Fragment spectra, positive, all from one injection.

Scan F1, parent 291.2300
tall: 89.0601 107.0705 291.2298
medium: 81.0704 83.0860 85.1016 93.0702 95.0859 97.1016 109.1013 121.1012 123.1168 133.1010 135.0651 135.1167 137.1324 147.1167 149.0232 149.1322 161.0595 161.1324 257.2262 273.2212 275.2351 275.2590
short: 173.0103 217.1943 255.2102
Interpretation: Neutral losses: H2O to 273.2212. Fragments with one fitting formula: 161.1324 C12H17+, 149.1322 C11H17+, 147.1167 C11H15+, 137.1324 C10H17+, 135.1167 C10H15+, 133.1010 C10H13+, 121.1012 C9H13+, 109.1013 C8H13+, 107.0705 C4H11O3+, 97.1016 C7H13+, 95.0859 C7H11+, 89.0601 C4H9O2+, 85.1016 C6H13+, 83.0860 C6H11+, 81.0704 C6H9+. Possible markers: 89.0601 (polyethylene glycol unit). Observed at 7.1 min.

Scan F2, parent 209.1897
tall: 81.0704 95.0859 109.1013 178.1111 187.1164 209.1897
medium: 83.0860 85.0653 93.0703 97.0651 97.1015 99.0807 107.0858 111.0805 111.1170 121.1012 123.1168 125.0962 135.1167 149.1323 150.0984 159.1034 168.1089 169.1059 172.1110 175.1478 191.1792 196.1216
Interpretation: The ion is C14H25O+. Confidence 1.00. Observed at 7.1 min.
Fragment ions: m/z 81.0704 C6H9+ (loss of C8H16O) | m/z 83.0860 C6H11+ (loss of C8H14O) | m/z 85.0653 C5H9O+ (loss of C9H16) | m/z 93.0703 C7H9+ (loss of C7H16O) | m/z 95.0859 C7H11+ (loss of C7H14O) | m/z 97.0651 C6H9O+ (loss of C8H16) | m/z 97.1015 C7H13+ (loss of C7H12O) | m/z 99.0807 C6H11O+ (loss of C8H14) | m/z 107.0858 C8H11+ (loss of C6H14O) | m/z 109.1013 C8H13+ (loss of C6H12O) | m/z 111.0805 C7H11O+ (loss of C7H14) | m/z 111.1170 C8H15+ (loss of C6H10O) | m/z 121.1012 C9H13+ (loss of C5H12O) | m/z 125.0962 C8H13O+ (loss of C6H12) | m/z 135.1167 C10H15+ (loss of C4H10O) | m/z 149.1323 C11H17+ (loss of C3H8O) | m/z 175.1478 C13H19+ (loss of CH6O) | m/z 191.1792 C14H23+ (loss of H2O) | m/z 209.1897 C14H25O+ (precursor)

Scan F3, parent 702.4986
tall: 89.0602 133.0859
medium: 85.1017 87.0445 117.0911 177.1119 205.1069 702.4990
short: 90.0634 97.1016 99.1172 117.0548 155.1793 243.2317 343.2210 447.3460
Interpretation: Fragments with one fitting formula: 133.0859 C6H13O3+, 117.0911 C6H13O2+, 117.0548 C5H9O3+, 97.1016 C7H13+, 89.0602 C4H9O2+, 87.0445 C4H7O2+, 85.1017 C6H13+. Possible markers: 133.0859 (polyethylene glycol unit), 89.0602 (polyethylene glycol unit). Observed at 7.0 min.

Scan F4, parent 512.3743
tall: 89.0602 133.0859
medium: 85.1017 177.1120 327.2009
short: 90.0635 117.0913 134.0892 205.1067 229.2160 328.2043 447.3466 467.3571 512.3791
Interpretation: Fragments with one fitting formula: 133.0859 C6H13O3+, 89.0602 C4H9O2+, 85.1017 C6H13+. Possible markers: 133.0859 (polyethylene glycol unit), 89.0602 (polyethylene glycol unit). Observed at 6.8 min.

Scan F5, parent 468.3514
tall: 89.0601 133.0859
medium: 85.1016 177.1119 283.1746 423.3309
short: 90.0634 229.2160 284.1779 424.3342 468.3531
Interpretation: Neutral losses: CH3NO to 423.3309. Fragments with one fitting formula: 133.0859 C6H13O3+, 89.0601 C4H9O2+, 85.1016 C6H13+. Possible markers: 133.0859 (polyethylene glycol unit), 89.0601 (polyethylene glycol unit). Candidate ion formulas, none certain: C23H50NO8+ 0.18. Observed at 6.9 min.

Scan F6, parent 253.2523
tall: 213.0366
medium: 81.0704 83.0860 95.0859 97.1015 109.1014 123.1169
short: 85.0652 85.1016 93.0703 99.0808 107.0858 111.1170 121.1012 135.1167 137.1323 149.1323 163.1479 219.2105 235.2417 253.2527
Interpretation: The ion is C17H33O+. Confidence 0.98. Observed at 6.9 min.
Fragment ions: m/z 81.0704 C6H9+ (loss of C11H24O) | m/z 83.0860 C6H11+ (loss of C11H22O) | m/z 85.0652 C5H9O+ (loss of C12H24) | m/z 85.1016 C6H13+ (loss of C11H20O) | m/z 93.0703 C7H9+ (loss of C10H24O) | m/z 95.0859 C7H11+ (loss of C10H22O) | m/z 97.1015 C7H13+ (loss of C10H20O) | m/z 99.0808 C6H11O+ (loss of C11H22) | m/z 107.0858 C8H11+ (loss of C9H22O) | m/z 109.1014 C8H13+ (loss of C9H20O) | m/z 111.1170 C8H15+ (loss of C9H18O) | m/z 121.1012 C9H13+ (loss of C8H20O) | m/z 135.1167 C10H15+ (loss of C7H18O) | m/z 137.1323 C10H17+ (loss of C7H16O) | m/z 219.2105 C16H27+ (loss of CH6O) | m/z 235.2417 C17H31+ (loss of H2O) | m/z 253.2527 C17H33O+ (precursor)

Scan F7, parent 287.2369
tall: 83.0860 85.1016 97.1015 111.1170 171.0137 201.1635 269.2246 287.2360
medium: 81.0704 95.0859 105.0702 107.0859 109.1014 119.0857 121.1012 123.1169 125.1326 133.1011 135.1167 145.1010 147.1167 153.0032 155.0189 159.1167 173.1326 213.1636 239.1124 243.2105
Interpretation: The ion is C20H31O+. Confidence 1.00. Observed at 6.9 min.
Fragment ions: m/z 81.0704 C6H9+ | m/z 83.0860 C6H11+ | m/z 85.1016 C6H13+ | m/z 95.0859 C7H11+ (loss of C13H20O) | m/z 97.1015 C7H13+ (loss of C13H18O) | m/z 105.0702 C8H9+ (loss of C12H22O) | m/z 107.0859 C8H11+ (loss of C12H20O) | m/z 109.1014 C8H13+ (loss of C12H18O) | m/z 111.1170 C8H15+ (loss of C12H16O) | m/z 119.0857 C9H11+ (loss of C11H20O) | m/z 121.1012 C9H13+ (loss of C11H18O) | m/z 125.1326 C9H17+ (loss of C11H14O) | m/z 133.1011 C10H13+ (loss of C10H18O) | m/z 135.1167 C10H15+ (loss of C10H16O) | m/z 145.1010 C11H13+ (loss of C9H18O) | m/z 147.1167 C11H15+ (loss of C9H16O) | m/z 159.1167 C12H15+ (loss of C8H16O) | m/z 173.1326 C13H17+ (loss of C7H14O) | m/z 201.1635 C15H21+ (loss of C5H10O) | m/z 213.1636 C16H21+ (loss of C4H10O) | m/z 243.2105 C18H27+ (loss of C2H4O) | m/z 287.2360 C20H31O+ (precursor)

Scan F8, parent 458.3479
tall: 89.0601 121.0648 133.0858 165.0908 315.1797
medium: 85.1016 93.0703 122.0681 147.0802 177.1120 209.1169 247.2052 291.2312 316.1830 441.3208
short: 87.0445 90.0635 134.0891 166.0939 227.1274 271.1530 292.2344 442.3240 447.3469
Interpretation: [M+NH4]+ of C25H44O6; a weak lead is CCCCCCCCCc1ccc(OCCOCCOCCOCCOCCO)cc1 or something close to it. Class: Benzene and substituted derivatives. Confidence 0.51. Observed at 6.7 min.
Chance of each structure for C25H44O6 [M+NH4]+: CCCCCCC(C)(C)c1ccc(OCCOCCOCCOCCOCCO)cc1, p=0.28 | CCCCCCCCCc1ccc(OCCOCCOCCOCCOCCO)cc1, p=0.14 | something else, p=0.58
Fragment ions: m/z 85.1016 C6H13+ | m/z 87.0445 C4H7O2+ | m/z 93.0703 C7H9+ | m/z 121.0648 C8H9O+ | m/z 147.0802 C10H11O+ | m/z 165.0908 C10H13O2+ | m/z 209.1169 C12H17O3+ | m/z 227.1274 C12H19O4+ | m/z 247.2052 C17H27O+ | m/z 315.1797 C16H27O6+ (loss of C9H21N) | m/z 441.3208 C25H45O6+ (loss of NH3)

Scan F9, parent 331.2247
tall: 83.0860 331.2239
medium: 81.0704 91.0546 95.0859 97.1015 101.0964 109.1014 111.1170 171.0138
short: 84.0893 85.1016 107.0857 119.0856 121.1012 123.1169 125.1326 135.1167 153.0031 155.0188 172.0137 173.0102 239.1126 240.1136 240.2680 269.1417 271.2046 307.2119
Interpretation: Likely formula C19H32O3 ([M+Na]+, ion C19H32NaO3+). Another ion of the same compound would help confirm this. Confidence 0.72. Observed at 6.8 min.
Fragment ions: m/z 81.0704 C6H9+ | m/z 83.0860 C6H11+ | m/z 85.1016 C6H13+ | m/z 91.0546 C7H7+ | m/z 95.0859 C7H11+ | m/z 97.1015 C7H13+ | m/z 101.0964 C6H13O+ | m/z 107.0857 C8H11+ | m/z 109.1014 C8H13+ | m/z 111.1170 C8H15+ | m/z 119.0856 C9H11+ | m/z 121.1012 C9H13+ | m/z 125.1326 C9H17+ | m/z 135.1167 C10H15+ (loss of C9H17NaO3) | m/z 271.2046 C17H28NaO+ (loss of C2H4O2) | m/z 331.2239 C19H32NaO3+ (precursor)

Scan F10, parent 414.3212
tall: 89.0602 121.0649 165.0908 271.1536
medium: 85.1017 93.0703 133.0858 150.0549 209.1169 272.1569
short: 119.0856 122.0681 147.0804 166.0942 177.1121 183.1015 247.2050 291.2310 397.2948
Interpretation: Likely formula C23H40O5 ([M+NH4]+, ion C23H44NO5+). Confidence 0.98. Observed at 6.8 min.
Chance of each structure for C23H40O5 [M+NH4]+: CCCCCCC(C)(C)c1ccc(OCCOCCOCCOCCO)cc1, p=0.30 | something else, p=0.70
Fragment ions: m/z 85.1017 C6H13+ | m/z 93.0703 C7H9+ | m/z 119.0856 C9H11+ | m/z 121.0649 C8H9O+ | m/z 147.0804 C10H11O+ | m/z 150.0549 C8H8NO2+ | m/z 165.0908 C10H13O2+ | m/z 183.1015 C10H15O3+ | m/z 209.1169 C12H17O3+ | m/z 271.1536 C14H23O5+ (loss of C9H21N) | m/z 397.2948 C23H41O5+ (loss of NH3)

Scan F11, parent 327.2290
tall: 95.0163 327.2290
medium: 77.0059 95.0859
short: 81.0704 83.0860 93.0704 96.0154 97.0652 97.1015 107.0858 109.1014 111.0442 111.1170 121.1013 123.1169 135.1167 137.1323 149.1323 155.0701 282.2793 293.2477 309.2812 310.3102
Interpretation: Best ion formula, uncertain: C20H32NaO2+. A better scan would help confirm this. Observed at 7.0 min.

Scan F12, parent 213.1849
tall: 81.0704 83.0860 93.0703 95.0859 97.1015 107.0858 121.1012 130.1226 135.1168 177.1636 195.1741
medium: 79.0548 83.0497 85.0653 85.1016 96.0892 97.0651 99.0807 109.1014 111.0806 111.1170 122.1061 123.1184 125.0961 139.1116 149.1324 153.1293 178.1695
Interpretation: [M+H]+ of C13H24O2; a weak lead is delta-Tridecalactone, CCCCCCCCC1CCCC(=O)O1 or something close to it. Class: Lactones. Confidence 0.58. Observed at 6.9 min.
Fragment ions: m/z 79.0548 C6H7+ (loss of C7H18O2) | m/z 81.0704 C6H9+ (loss of C7H16O2) | m/z 83.0497 C5H7O+ (loss of C8H18O) | m/z 83.0860 C6H11+ (loss of C7H14O2) | m/z 85.0653 C5H9O+ (loss of C8H16O) | m/z 85.1016 C6H13+ (loss of C7H12O2) | m/z 93.0703 C7H9+ (loss of C6H16O2) | m/z 95.0859 C7H11+ (loss of C6H14O2) | m/z 97.0651 C6H9O+ (loss of C7H16O) | m/z 97.1015 C7H13+ (loss of C6H12O2) | m/z 99.0807 C6H11O+ (loss of C7H14O) | m/z 107.0858 C8H11+ (loss of C5H14O2) | m/z 109.1014 C8H13+ (loss of C5H12O2) | m/z 111.0806 C7H11O+ (loss of C6H14O) | m/z 111.1170 C8H15+ (loss of C5H10O2) | m/z 125.0961 C8H13O+ (loss of C5H12O) | m/z 135.1168 C10H15+ (loss of C3H10O2) | m/z 139.1116 C9H15O+ (loss of C4H10O) | m/z 149.1324 C11H17+ (loss of C2H8O2) | m/z 177.1636 C13H21+ (loss of 2 H2O) | m/z 195.1741 C13H23O+ (loss of H2O)

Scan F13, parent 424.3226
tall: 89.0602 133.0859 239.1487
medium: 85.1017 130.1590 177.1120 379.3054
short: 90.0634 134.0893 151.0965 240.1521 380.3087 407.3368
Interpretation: Fragments with one fitting formula: 133.0859 C6H13O3+, 130.1590 C8H20N+, 89.0602 C4H9O2+, 85.1017 C6H13+. Possible markers: 133.0859 (polyethylene glycol unit), 89.0602 (polyethylene glycol unit). Observed at 6.9 min.

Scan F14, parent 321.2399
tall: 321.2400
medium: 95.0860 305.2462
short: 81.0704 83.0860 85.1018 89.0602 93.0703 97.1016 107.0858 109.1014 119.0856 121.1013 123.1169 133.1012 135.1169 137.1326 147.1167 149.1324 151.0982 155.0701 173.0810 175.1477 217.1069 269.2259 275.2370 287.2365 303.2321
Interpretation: Best ion formula, uncertain: C18H34NaO3+. Confidence 0.89. Observed at 6.9 min.
Fragment ions: m/z 81.0704 C6H9+ | m/z 83.0860 C6H11+ | m/z 85.1018 C6H13+ | m/z 93.0703 C7H9+ | m/z 95.0860 C7H11+ | m/z 97.1016 C7H13+ | m/z 107.0858 C8H11+ | m/z 109.1014 C8H13+ | m/z 119.0856 C9H11+ | m/z 121.1013 C9H13+ | m/z 133.1012 C10H13+ (loss of C8H21NaO3) | m/z 135.1169 C10H15+ (loss of C8H19NaO3) | m/z 137.1326 C10H17+ (loss of C8H17NaO3) | m/z 147.1167 C11H15+ (loss of C7H19NaO3) | m/z 149.1324 C11H17+ (loss of C7H17NaO3) | m/z 175.1477 C13H19+ (loss of C5H15NaO3) | m/z 321.2400 C18H34NaO3+ (precursor)

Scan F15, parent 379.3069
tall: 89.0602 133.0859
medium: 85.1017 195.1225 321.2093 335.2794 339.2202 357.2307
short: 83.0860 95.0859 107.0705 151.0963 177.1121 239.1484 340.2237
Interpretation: Fragments with one fitting formula: 133.0859 C6H13O3+, 89.0602 C4H9O2+, 85.1017 C6H13+, 83.0860 C6H11+. Possible markers: 133.0859 (polyethylene glycol unit), 89.0602 (polyethylene glycol unit). Observed at 6.8 min.

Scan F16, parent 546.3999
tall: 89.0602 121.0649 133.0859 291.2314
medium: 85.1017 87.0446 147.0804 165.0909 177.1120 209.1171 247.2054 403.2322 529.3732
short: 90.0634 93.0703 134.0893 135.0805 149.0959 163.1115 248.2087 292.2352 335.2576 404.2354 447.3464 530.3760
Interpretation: [M+NH4]+ of C29H52O8; a weak lead is CCCCCCCCCc1ccc(OCCOCCOCCOCCOCCOCCOCCO)cc1 or something close to it. Class: Benzene and substituted derivatives. Confidence 0.52. Observed at 6.8 min.
Chance of each structure for C29H52O8 [M+NH4]+: CCCCCCCCCc1ccc(OCCOCCOCCOCCOCCOCCOCCO)cc1, p=0.22 | CCCCCCC(C)(C)c1ccc(OCCOCCOCCOCCOCCOCCOCCO)cc1, p=0.18 | something else, p=0.60
Fragment ions: m/z 85.1017 C6H13+ | m/z 87.0446 C4H7O2+ | m/z 93.0703 C7H9+ | m/z 121.0649 C8H9O+ | m/z 135.0805 C9H11O+ | m/z 147.0804 C10H11O+ | m/z 149.0959 C10H13O+ | m/z 163.1115 C11H15O+ | m/z 165.0909 C10H13O2+ | m/z 209.1171 C12H17O3+ | m/z 247.2054 C17H27O+ | m/z 291.2314 C19H31O2+ | m/z 403.2322 C20H35O8+ (loss of C9H21N) | m/z 447.3464 C28H47O4+ (loss of CH9NO4) | m/z 529.3732 C29H53O8+ (loss of NH3)

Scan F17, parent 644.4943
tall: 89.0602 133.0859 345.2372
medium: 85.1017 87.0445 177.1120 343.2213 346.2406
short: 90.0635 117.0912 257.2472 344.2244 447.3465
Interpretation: Likely formula C32H66O11 ([M+NH4]+, ion C32H70NO11+). Class: Organooxygen compounds. Confidence 0.85. Observed at 6.8 min.
Chance of each structure for C32H66O11 [M+NH4]+: CCCCCCCCCCCCOCCOCCOCCOCCOCCOCCOCCOCCOCCOCCO, p=0.49 | CC(C)CC(C)CC(CC(C)C)OCCOCCOCCOCCOCCOCCOCCOCCOCCOCCO, p=0.04 | something else, p=0.47
Fragment ions: m/z 85.1017 C6H13+ | m/z 87.0445 C4H7O2+ | m/z 89.0602 C4H9O2+ | m/z 117.0912 C6H13O2+ | m/z 133.0859 C6H13O3+ | m/z 177.1120 C8H17O4+ | m/z 257.2472 C16H33O2+

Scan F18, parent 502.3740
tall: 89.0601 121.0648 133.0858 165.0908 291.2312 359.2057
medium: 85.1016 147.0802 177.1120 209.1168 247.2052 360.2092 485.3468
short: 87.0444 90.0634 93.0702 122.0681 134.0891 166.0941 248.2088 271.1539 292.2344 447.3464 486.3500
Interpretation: [M+NH4]+ of C27H48O7; a weak lead is CCCCCCCCCc1ccc(OCCOCCOCCOCCOCCOCCO)cc1 or something close to it. Class: Benzene and substituted derivatives. Confidence 0.51. Observed at 6.7 min.
Chance of each structure for C27H48O7 [M+NH4]+: CCCCCCC(C)(C)c1ccc(OCCOCCOCCOCCOCCOCCO)cc1, p=0.21 | CCCCCCCCCc1ccc(OCCOCCOCCOCCOCCOCCO)cc1, p=0.14 | something else, p=0.65
Fragment ions: m/z 85.1016 C6H13+ | m/z 87.0444 C4H7O2+ | m/z 93.0702 C7H9+ | m/z 121.0648 C8H9O+ | m/z 147.0802 C10H11O+ | m/z 165.0908 C10H13O2+ | m/z 209.1168 C12H17O3+ | m/z 247.2052 C17H27O+ | m/z 271.1539 C14H23O5+ | m/z 359.2057 C18H31O7+ (loss of C9H21N) | m/z 485.3468 C27H49O7+ (loss of NH3)

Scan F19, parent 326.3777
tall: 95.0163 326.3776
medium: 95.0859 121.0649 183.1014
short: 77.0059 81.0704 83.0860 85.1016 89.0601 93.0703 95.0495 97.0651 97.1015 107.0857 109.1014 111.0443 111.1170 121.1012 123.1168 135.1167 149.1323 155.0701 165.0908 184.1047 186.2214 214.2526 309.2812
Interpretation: Best ion formula, uncertain: C22H48N+. Observed at 6.9 min.

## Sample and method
MS platform: Q Exactive
Preparation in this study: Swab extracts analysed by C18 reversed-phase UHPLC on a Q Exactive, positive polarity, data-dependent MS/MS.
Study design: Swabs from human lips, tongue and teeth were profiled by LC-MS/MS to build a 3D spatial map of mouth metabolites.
Run type: standard
Method: C18 RP-UHPLC, Q Exactive, positive mode
Study: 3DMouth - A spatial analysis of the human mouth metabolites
Keywords: Human, Swab, Mouth, Teeth
